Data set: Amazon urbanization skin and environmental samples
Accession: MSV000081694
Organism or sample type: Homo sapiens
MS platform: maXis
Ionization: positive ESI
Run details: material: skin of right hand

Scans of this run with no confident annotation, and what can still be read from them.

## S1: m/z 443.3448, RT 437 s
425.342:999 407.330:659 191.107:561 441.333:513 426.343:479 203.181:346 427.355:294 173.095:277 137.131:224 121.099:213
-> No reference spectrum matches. Formula: undetermined.

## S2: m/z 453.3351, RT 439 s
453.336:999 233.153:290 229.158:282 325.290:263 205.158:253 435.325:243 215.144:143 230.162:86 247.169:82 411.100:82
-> Fragments: 233.153 C15H21O2+, 229.158 C16H21O+. Ion formula probably C30H45O3+. Estimated probability 0.87.

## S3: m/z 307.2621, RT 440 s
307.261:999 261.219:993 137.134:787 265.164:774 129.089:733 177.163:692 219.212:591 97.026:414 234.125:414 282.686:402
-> Ion formula probably C20H35O2+. Some main peaks are unassigned, so the spectrum may be mixed.
